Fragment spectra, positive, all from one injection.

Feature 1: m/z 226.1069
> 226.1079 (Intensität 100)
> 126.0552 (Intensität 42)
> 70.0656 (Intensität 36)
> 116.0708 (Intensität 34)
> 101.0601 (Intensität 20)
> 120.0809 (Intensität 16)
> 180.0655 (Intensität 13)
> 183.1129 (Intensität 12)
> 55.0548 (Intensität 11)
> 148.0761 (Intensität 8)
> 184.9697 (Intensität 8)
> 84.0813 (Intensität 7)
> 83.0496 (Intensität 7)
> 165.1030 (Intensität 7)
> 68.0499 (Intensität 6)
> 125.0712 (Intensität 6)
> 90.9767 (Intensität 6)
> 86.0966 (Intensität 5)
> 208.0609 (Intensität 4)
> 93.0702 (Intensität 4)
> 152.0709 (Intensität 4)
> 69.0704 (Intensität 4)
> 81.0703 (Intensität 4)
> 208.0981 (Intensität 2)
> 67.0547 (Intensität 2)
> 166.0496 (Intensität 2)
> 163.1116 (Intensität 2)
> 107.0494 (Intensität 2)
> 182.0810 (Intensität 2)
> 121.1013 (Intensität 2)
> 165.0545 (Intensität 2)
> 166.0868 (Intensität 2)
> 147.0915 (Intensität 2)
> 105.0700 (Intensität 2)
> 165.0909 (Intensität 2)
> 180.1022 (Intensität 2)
Ion formula probably C11H16NO4+. (p = 0.80). Elutes at 1.0 min.
Peak assignments: 55.0548 C4H7+ loss of C7H9NO4; 67.0547 C5H7+ loss of C6H9NO4; 68.0499 C4H6N+ loss of C7H10O4; 69.0704 C5H9+ loss of C6H7NO4; 70.0656 C4H8N+ loss of C7H8O4; 81.0703 C6H9+ loss of C5H7NO4; 83.0496 C5H7O+ loss of C6H9NO3; 84.0813 C5H10N+ loss of C6H6O4; 86.0966 C5H12N+ loss of C6H4O4; 93.0702 C7H9+ loss of C4H7NO4; 101.0601 C5H9O2+ loss of C6H7NO2; 105.0700 C8H9+ loss of C3H7NO4; 107.0494 C7H7O+ loss of C4H9NO3; 116.0708 C5H10NO2+ loss of C6H6O2; 120.0809 C8H10N+ loss of C3H6O4; 126.0552 C6H8NO2+ loss of C5H8O2; 148.0761 C9H10NO+ loss of C2H6O3; 152.0709 C8H10NO2+ loss of C3H6O2; 165.0545 C9H9O3+ loss of C2H7NO; 165.0909 C10H13O2+ loss of CH3NO2; 166.0496 C8H8NO3+ loss of C3H8O; 166.0868 C9H12NO2+ loss of C2H4O2; 180.0655 C9H10NO3+ loss of C2H6O; 180.1022 C10H14NO2+ loss of CH2O2; 182.0810 C9H12NO3+ loss of C2H4O; 208.0981 C11H14NO3+ loss of H2O; 226.1079 precursor

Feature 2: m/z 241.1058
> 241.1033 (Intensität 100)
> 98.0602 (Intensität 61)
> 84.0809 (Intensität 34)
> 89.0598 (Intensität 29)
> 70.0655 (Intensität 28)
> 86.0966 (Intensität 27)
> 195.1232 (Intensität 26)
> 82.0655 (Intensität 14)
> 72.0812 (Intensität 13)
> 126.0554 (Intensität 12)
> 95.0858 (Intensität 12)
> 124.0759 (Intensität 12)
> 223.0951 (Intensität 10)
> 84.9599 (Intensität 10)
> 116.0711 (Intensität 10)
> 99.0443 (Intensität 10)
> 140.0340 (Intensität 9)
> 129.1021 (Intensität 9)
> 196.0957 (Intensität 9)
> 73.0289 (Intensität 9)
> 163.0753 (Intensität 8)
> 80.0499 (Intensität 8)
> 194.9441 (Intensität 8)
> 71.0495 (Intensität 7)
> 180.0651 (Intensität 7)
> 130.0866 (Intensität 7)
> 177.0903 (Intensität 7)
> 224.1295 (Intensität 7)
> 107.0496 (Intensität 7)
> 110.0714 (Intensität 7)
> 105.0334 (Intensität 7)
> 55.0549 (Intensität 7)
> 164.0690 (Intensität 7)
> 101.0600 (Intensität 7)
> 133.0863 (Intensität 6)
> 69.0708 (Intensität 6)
Losses from the precursor: H2O to 223.0951, CH2O2 + H2O to 177.0903. Low-mass fragments fit 116.0711 C5H10NO2+, 95.0858 C7H11+, 89.0598 C4H9O2+, 86.0966 C5H12N+, 84.0809 C5H10N+, 82.0655 C5H8N+, 80.0499 C5H6N+, 73.0289 C3H5O2+, 72.0812 C4H10N+, 70.0655 C4H8N+, 69.0708 C5H9+, 55.0549 C4H7+. Possible markers: 89.0598 (polyethylene glycol unit), 86.0966 (leucine or isoleucine immonium), 84.0809 (lysine or pipecolate immonium). No confident formula. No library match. Elutes at 1.0 min.

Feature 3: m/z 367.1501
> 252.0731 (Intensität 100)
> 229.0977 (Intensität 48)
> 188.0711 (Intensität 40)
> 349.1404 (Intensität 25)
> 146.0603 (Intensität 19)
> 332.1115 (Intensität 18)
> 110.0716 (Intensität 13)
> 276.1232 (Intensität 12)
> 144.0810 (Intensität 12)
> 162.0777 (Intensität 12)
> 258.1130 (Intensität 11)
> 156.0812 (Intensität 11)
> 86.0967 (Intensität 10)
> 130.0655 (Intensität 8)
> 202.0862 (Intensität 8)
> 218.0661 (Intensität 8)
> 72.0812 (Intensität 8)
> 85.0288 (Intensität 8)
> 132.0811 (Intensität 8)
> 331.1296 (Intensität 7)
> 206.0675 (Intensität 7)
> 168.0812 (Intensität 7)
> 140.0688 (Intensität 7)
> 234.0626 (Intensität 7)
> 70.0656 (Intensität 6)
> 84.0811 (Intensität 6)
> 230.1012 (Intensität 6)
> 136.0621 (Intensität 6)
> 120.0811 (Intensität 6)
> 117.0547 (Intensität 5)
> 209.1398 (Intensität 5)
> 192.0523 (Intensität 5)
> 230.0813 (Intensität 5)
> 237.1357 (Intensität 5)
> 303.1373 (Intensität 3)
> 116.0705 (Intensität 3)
[M+H]+ of C17H22N2O7; probably 1-beta-D-Glucopyranosyl-L-tryptophan, NC(Cc1cn(C2OC(CO)C(O)C(O)C2O)c2ccccc12)C(=O)O or a near isomer. (p = 0.71). Elutes at 0.9 min.
Possible structures for C17H22N2O7 [M+H]+ (probability): 1-beta-D-Glucopyranosyl-L-tryptophan, NC(Cc1cn(C2OC(CO)C(O)C(O)C2O)c2ccccc12)C(=O)O (0.17); Tryptophan 2-C-mannoside, NC(Cc1c(C2OC(CO)C(O)C(O)C2O)[nH]c2ccccc12)C(=O)O (0.11); none of these (0.72)
Peak assignments: 70.0656 C4H8N+; 72.0812 C4H10N+; 84.0811 C5H10N+; 85.0288 C4H5O2+; 86.0967 C5H12N+; 117.0547 C5H9O3+; 120.0811 C8H10N+; 130.0655 C9H8N+; 132.0811 C9H10N+; 144.0810 C10H10N+; 146.0603 C9H8NO+; 156.0812 C11H10N+; 168.0812 C12H10N+ loss of C5H13NO7; 188.0711 C11H10NO2+ loss of C6H13NO5; 202.0862 C12H12NO2+ loss of C5H11NO5; 206.0675 C7H12NO6+ loss of C10H11NO; 218.0661 C8H12NO6+ loss of C9H11NO; 229.0977 C13H13N2O2+ loss of C4H10O5; 230.0813 C13H12NO3+ loss of C4H11NO4; 234.0626 C8H12NO7+ loss of C9H11N; 252.0731 C11H12N2O5+•; 258.1130 C15H16NO3+ loss of C2H7NO4; 276.1232 C15H18NO4+ loss of C2H5NO3; 331.1296 C17H19N2O5+ loss of 2 H2O; 332.1115 C17H18NO6+ loss of H2O + NH3; 349.1404 C17H21N2O6+ loss of H2O

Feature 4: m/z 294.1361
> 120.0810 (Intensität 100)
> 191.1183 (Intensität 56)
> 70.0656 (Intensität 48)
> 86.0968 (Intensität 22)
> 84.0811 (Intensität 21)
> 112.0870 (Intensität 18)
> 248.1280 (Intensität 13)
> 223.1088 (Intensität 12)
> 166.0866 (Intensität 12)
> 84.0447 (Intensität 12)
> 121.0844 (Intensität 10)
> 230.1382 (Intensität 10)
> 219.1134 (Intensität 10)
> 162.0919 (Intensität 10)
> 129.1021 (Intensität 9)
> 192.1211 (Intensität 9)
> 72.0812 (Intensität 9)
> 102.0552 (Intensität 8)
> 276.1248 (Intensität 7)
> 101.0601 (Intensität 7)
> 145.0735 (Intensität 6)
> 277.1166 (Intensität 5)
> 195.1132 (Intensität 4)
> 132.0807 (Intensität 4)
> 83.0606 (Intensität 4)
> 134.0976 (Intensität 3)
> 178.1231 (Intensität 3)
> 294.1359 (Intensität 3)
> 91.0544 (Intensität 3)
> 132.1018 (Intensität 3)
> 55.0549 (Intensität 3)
C15H20NO5+; most likely C15H19NO5 as [M+H]+. No structure assigned. (p = 0.71). Elutes at 1.0 min.
Peak assignments: 70.0656 C4H8N+; 72.0812 C4H10N+; 84.0447 C4H6NO+; 84.0811 C5H10N+; 86.0968 C5H12N+; 101.0601 C5H9O2+ loss of C10H11NO3; 102.0552 C4H8NO2+ loss of C11H12O3; 120.0810 C8H10N+ loss of C7H10O5; 162.0919 C10H12NO+ loss of C5H8O4; 166.0866 C9H12NO2+ loss of C6H8O3; 248.1280 C14H18NO3+ loss of CH2O2; 276.1248 C15H18NO4+ loss of H2O; 294.1359 precursor

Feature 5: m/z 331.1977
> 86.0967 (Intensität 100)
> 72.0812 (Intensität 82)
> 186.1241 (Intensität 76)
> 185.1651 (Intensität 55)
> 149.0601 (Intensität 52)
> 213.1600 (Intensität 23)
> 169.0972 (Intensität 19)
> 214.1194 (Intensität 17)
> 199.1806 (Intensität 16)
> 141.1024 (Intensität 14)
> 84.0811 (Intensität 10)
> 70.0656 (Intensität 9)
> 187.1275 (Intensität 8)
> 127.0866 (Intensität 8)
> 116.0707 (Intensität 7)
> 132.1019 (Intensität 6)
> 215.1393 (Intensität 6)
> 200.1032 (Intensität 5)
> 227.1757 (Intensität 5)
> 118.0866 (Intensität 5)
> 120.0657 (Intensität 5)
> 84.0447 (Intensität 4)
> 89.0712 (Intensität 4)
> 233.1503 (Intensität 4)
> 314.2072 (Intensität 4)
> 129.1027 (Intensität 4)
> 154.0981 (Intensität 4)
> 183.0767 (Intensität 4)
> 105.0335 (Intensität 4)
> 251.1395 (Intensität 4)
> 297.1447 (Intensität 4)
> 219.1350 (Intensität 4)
[M+H]+ of C14H26N4O5; a weak lead is Asn-Val-Val, CC(C)C(NC(=O)C(NC(=O)C(N)CC(N)=O)C(C)C)C(=O)O or something close to it. (p = 0.52). Elutes at 1.0 min.
Possible structures for C14H26N4O5 [M+H]+ (probability): Asn-Val-Val, CC(C)C(NC(=O)C(NC(=O)C(N)CC(N)=O)C(C)C)C(=O)O (0.37); none of these (0.63)
Peak assignments: 70.0656 C4H8N+; 72.0812 C4H10N+; 84.0447 C4H6NO+; 84.0811 C5H10N+; 86.0967 C5H12N+; 89.0712 C3H9N2O+; 116.0707 C5H10NO2+; 118.0866 C5H12NO2+; 120.0657 C4H10NO3+; 127.0866 C6H11N2O+; 129.1027 C6H13N2O+; 132.1019 C6H14NO2+ loss of C8H13N3O3; 141.1024 C7H13N2O+ loss of C7H14N2O4; 149.0601 C9H9O2+ loss of C5H18N4O3; 154.0981 C7H12N3O+ loss of C7H15NO4; 169.0972 C8H13N2O2+ loss of C6H14N2O3; 183.0767 C8H11N2O3+ loss of C6H16N2O2; 185.1651 C10H21N2O+ loss of C4H6N2O4; 186.1241 C8H16N3O2+ loss of C6H11NO3; 199.1806 C11H23N2O+ loss of C3H4N2O4; 200.1032 C8H14N3O3+ loss of C6H13NO2; 213.1600 C11H21N2O2+ loss of C3H6N2O3; 214.1194 C9H16N3O3+ loss of C5H11NO2; 215.1393 C10H19N2O3+ loss of C4H8N2O2; 227.1757 C12H23N2O2+ loss of C2H4N2O3; 233.1503 C10H21N2O4+ loss of C4H6N2O

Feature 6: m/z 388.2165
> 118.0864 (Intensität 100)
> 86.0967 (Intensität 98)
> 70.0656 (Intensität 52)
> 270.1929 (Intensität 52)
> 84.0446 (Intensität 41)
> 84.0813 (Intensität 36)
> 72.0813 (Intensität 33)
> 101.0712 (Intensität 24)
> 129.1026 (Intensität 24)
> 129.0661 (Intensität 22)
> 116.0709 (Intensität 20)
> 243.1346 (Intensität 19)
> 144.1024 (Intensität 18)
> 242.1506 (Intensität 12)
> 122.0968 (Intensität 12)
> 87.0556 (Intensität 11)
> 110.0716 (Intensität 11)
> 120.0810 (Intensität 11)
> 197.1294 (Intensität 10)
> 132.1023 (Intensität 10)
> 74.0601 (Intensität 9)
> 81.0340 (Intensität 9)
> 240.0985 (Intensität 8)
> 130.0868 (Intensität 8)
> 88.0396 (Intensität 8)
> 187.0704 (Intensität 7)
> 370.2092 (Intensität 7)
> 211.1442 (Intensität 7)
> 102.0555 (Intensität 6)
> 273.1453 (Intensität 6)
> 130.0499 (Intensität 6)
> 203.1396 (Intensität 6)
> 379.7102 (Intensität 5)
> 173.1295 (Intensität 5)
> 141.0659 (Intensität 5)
Ion formula probably C16H30N5O6+. A better scan would help confirm this. (p = 0.66). Elutes at 0.9 min.
Possible structures for C16H29N5O6 [M+H]+ (probability): Gln-Gln-Leu, CC(C)CC(NC(=O)C(CCC(N)=O)NC(=O)C(N)CCC(N)=O)C(=O)O (0.27); Gln-Gln-Ile, CCC(C)C(NC(=O)C(CCC(N)=O)NC(=O)C(N)CCC(N)=O)C(=O)O (0.06); none of these (0.67)
Peak assignments: 70.0656 C4H8N+; 72.0813 C4H10N+; 74.0601 C3H8NO+; 81.0340 C5H5O+; 84.0446 C4H6NO+; 84.0813 C5H10N+; 86.0967 C5H12N+; 87.0556 C3H7N2O+; 88.0396 C3H6NO2+; 101.0712 C4H9N2O+; 102.0555 C4H8NO2+; 110.0716 C5H8N3+; 116.0709 C5H10NO2+; 118.0864 C5H12NO2+; 120.0810 C8H10N+; 122.0968 C8H12N+; 129.0661 C5H9N2O2+; 129.1026 C6H13N2O+; 130.0499 C5H8NO3+; 130.0868 C6H12NO2+; 132.1023 C6H14NO2+; 141.0659 C6H9N2O2+; 144.1024 C7H14NO2+; 173.1295 C8H17N2O2+; 197.1294 C10H17N2O2+ loss of C6H13N3O4; 203.1396 C9H19N2O3+ loss of C7H11N3O3; 211.1442 C11H19N2O2+ loss of C5H11N3O4; 240.0985 C10H14N3O4+ loss of C6H16N2O2; 242.1506 C11H20N3O3+ loss of C5H10N2O3; 243.1346 C11H19N2O4+ loss of C5H11N3O2; 270.1929 C12H24N5O2+ loss of C4H6O4; 273.1453 C12H21N2O5+ loss of C4H9N3O; 370.2092 C16H28N5O5+ loss of H2O

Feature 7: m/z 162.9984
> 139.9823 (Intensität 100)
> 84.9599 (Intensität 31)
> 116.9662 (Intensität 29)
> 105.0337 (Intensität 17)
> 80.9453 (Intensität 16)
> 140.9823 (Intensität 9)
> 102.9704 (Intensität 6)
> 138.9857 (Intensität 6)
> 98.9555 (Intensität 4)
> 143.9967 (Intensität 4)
Likely inorganic or metal-containing ion. A better scan would help confirm this. (p = 0.78). Elutes at 0.9 min.

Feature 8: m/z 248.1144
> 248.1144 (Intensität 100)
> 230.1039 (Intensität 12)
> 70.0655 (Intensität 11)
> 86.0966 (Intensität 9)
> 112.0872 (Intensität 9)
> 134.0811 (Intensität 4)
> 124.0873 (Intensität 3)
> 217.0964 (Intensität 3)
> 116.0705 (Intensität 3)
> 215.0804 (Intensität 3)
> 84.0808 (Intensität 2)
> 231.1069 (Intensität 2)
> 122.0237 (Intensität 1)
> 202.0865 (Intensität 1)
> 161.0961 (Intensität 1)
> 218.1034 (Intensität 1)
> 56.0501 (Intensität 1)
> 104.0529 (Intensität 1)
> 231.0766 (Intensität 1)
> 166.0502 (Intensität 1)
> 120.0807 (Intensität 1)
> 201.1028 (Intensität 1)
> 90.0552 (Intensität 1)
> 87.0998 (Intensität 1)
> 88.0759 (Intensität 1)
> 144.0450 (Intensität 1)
Ion formula probably C11H14N5O2+. A better scan would help confirm this. (p = 0.73). Elutes at 1.0 min.
Peak assignments: 56.0501 C3H6N+ loss of C8H8N4O2; 70.0655 C4H8N+ loss of C7H6N4O2; 84.0808 C5H10N+ loss of C6H4N4O2; 88.0759 C4H10NO+ loss of C7H4N4O; 90.0552 C3H8NO2+ loss of C8H6N4; 112.0872 C5H10N3+ loss of C6H4N2O2; 116.0705 C5H10NO2+ loss of C6H4N4; 120.0807 C8H10N+ loss of C3H4N4O2; 122.0237 C6H4NO2+ loss of C5H10N4; 124.0873 C6H10N3+ loss of C5H4N2O2; 144.0450 C9H6NO+ loss of C2H8N4O; 202.0865 C10H10N4O+•; 215.0804 C10H9N5O+•; 217.0964 C10H11N5O+•; 218.1034 C10H12N5O+ loss of CH2O; 230.1039 C11H12N5O+ loss of H2O; 248.1144 precursor

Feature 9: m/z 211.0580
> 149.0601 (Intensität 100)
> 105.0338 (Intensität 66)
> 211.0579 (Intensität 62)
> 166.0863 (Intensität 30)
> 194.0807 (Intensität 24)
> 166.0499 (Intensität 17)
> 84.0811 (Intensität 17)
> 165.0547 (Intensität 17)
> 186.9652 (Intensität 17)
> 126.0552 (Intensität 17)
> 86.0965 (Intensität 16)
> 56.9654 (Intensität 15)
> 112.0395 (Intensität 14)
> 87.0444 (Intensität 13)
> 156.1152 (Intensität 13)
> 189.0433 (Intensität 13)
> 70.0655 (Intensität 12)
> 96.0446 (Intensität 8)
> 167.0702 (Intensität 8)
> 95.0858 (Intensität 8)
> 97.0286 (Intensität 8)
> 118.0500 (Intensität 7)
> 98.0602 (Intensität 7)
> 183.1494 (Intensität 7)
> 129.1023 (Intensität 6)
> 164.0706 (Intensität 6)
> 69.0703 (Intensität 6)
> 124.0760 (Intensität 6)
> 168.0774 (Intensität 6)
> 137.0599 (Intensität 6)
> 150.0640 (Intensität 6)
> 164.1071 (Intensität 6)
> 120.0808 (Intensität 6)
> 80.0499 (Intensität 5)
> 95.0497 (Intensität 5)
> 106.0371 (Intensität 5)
Low-mass fragments fit 118.0500 C4H8NO3+, 87.0444 C4H7O2+, 80.0499 C5H6N+, 69.0703 C5H9+. No confident formula. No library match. Elutes at 1.0 min.

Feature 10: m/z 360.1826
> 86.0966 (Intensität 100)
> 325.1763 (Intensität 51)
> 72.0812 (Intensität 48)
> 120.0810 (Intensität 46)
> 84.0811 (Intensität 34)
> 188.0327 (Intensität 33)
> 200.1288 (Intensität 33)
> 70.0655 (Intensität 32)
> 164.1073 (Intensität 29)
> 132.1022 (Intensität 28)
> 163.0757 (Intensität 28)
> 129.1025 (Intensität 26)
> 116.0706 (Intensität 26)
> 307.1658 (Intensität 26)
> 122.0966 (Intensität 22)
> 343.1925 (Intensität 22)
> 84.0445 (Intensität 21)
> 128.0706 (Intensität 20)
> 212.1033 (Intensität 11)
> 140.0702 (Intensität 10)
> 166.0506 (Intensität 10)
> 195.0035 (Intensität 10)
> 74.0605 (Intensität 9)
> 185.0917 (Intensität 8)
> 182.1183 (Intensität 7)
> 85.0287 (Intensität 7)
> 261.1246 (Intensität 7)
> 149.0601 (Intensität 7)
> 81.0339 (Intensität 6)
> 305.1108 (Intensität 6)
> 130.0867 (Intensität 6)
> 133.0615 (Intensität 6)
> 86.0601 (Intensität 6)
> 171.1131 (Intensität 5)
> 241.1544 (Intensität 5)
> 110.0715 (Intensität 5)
Ion formula probably C20H26NO5+. A better scan would help confirm this. (p = 0.77). Elutes at 1.0 min.
Possible structures for C20H22O5 [M+NH4]+ (probability): Di(propylene glycol) dibenzoate, CC(COCC(C)OC(=O)c1ccccc1)OC(=O)c1ccccc1 (0.30); 3-(2-benzoyloxypropoxy)propyl benzoate, CC(COCCCOC(=O)c1ccccc1)OC(=O)c1ccccc1 (0.04); 2-(2-benzoyloxypropoxy)propyl benzoate, CC(COC(=O)c1ccccc1)OCC(C)OC(=O)c1ccccc1 (0.04); none of these (0.62)
Peak assignments: 70.0655 C4H8N+; 72.0812 C4H10N+; 74.0605 C3H8NO+; 81.0339 C5H5O+; 84.0445 C4H6NO+; 84.0811 C5H10N+; 85.0287 C4H5O2+; 86.0601 C4H8NO+; 86.0966 C5H12N+; 116.0706 C5H10NO2+; 120.0810 C8H10N+; 122.0966 C8H12N+; 128.0706 C6H10NO2+; 130.0867 C6H12NO2+; 132.1022 C6H14NO2+; 140.0702 C7H10NO2+; 149.0601 C9H9O2+; 163.0757 C10H11O2+ loss of C10H15NO3; 164.1073 C10H14NO+ loss of C10H12O4; 166.0506 C8H8NO3+ loss of C12H18O2; 182.1183 C10H16NO2+ loss of C10H10O3; 200.1288 C10H18NO3+ loss of C10H8O2; 212.1033 C11H16O4+•

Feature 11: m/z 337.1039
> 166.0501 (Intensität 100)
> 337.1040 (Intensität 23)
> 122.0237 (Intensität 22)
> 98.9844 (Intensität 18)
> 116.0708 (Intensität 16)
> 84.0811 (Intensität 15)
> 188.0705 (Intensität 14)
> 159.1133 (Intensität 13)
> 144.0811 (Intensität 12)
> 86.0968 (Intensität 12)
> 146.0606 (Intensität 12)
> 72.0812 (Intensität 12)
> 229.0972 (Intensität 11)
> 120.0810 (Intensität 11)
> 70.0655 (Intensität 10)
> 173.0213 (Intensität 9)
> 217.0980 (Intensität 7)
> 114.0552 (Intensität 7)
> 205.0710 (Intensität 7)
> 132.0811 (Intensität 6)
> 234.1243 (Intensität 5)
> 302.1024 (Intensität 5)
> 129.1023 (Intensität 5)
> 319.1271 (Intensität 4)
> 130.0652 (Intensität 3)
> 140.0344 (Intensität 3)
Low-mass fragments fit 144.0811 C10H10N+, 132.0811 C9H10N+, 120.0810 C8H10N+, 116.0708 C5H10NO2+, 114.0552 C5H8NO2+, 86.0968 C5H12N+, 84.0811 C5H10N+, 72.0812 C4H10N+, 70.0655 C4H8N+. Candidate ion formulas, none certain: C15H17N2O7+ (87% of fragment height). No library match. Elutes at 1.0 min.

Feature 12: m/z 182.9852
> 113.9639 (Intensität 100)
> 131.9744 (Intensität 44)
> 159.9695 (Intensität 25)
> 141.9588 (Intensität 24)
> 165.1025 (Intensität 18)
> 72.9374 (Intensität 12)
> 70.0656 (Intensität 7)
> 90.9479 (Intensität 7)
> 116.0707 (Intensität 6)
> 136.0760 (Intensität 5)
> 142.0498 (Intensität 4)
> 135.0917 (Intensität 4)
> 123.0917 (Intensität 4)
Likely inorganic or metal-containing ion. (p = 0.80). Elutes at 1.0 min.

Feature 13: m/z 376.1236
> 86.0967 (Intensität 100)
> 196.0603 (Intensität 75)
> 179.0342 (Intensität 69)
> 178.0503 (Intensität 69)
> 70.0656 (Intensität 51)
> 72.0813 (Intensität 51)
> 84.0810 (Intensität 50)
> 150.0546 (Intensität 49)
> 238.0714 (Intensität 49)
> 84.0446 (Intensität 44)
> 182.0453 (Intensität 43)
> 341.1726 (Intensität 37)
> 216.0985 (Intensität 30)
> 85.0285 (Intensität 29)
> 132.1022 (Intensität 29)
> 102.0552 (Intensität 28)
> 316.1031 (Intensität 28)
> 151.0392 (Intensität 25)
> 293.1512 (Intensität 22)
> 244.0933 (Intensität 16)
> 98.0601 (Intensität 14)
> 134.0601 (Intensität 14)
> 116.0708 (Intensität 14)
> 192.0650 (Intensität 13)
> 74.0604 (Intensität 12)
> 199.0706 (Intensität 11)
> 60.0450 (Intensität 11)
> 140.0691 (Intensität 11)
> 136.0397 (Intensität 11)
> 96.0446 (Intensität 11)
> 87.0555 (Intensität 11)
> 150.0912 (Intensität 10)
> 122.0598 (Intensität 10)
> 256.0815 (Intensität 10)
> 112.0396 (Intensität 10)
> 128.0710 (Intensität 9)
Losses from the precursor: C2H4O2 to 316.1031, C6H12O6 to 196.0603. Candidate ion formulas, none certain: C15H22NO10+ (92% of fragment height). If C15H22NO10+: fragments: 316.1031 C13H18NO8+, 256.0815 C11H14NO6+, 238.0714 C11H12NO5+, 196.0603 C9H10NO4+, 192.0650 C10H10NO3+, 182.0453 C8H8NO4+, 179.0342 C9H7O4+, 178.0503 C9H8NO3+, 151.0392 C8H7O3+, 150.0912 C9H12NO+, 150.0546 C8H8NO2+, 85.0285 C4H5O2+. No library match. Elutes at 0.9 min.

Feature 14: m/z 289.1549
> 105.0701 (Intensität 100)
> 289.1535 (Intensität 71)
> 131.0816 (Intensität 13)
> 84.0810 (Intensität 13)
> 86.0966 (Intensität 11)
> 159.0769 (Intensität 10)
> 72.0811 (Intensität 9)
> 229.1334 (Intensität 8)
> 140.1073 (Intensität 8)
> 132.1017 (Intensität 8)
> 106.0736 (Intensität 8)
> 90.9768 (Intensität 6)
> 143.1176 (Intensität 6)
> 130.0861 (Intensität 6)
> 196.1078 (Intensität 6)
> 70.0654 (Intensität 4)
C16H21N2O3+; most likely C16H20N2O3 as [M+H]+. No structure assigned. A better scan would help confirm this. (p = 0.73). Elutes at 1.0 min.
Peak assignments: 70.0654 C4H8N+; 72.0811 C4H10N+; 84.0810 C5H10N+; 86.0966 C5H12N+; 105.0701 C8H9+ loss of C8H12N2O3; 130.0861 C6H12NO2+ loss of C10H9NO; 131.0816 C5H11N2O2+ loss of C11H10O; 132.1017 C6H14NO2+ loss of C10H7NO; 140.1073 C8H14NO+ loss of C8H7NO2; 143.1176 C7H15N2O+ loss of C9H6O2; 159.0769 C6H11N2O3+ loss of C10H10; 229.1334 C14H17N2O+ loss of C2H4O2; 289.1535 precursor

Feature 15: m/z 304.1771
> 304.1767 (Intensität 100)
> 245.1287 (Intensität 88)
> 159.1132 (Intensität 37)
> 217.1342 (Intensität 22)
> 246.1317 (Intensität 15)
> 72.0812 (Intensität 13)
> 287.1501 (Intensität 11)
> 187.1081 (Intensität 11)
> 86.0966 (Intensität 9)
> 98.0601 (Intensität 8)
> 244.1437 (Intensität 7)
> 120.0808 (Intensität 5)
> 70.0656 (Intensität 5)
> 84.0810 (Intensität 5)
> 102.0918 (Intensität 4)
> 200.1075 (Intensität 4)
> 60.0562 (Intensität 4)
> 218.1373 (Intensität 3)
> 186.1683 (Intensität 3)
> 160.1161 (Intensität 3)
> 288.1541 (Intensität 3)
C15H22N5O2+; most likely C15H21N5O2 as [M+H]+. No structure assigned. (p = 0.73). Elutes at 0.9 min.
Possible structures for C15H21N5O2 [M+H]+ (probability): N=C(N)NCCCC1NC(=O)C(Cc2ccccc2)NC1=O (0.16); none of these (0.84)
Peak assignments: 70.0656 C4H8N+; 72.0812 C4H10N+; 84.0810 C5H10N+; 86.0966 C5H12N+; 98.0601 C5H8NO+; 102.0918 C5H12NO+; 120.0808 C8H10N+ loss of C7H12N4O2; 159.1132 C7H15N2O2+ loss of C8H7N3; 200.1075 C13H14NO+ loss of C2H8N4O; 217.1342 C13H17N2O+ loss of C2H5N3O; 244.1437 C14H18N3O+ loss of CH4N2O; 245.1287 C14H17N2O2+ loss of CH5N3; 287.1501 C15H19N4O2+ loss of NH3; 304.1767 precursor

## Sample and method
Organism or sample type: Mus musculus
Mass spectrometer: Q Exactive
Preparation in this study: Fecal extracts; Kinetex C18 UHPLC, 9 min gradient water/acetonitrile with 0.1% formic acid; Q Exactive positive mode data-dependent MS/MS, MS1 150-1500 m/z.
This injection: material: feces; strain: C57BL/6N; method: C18 UHPLC, Q Exactive, positive mode
Project: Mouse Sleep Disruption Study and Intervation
Keywords: Sleep Disruption
Accession: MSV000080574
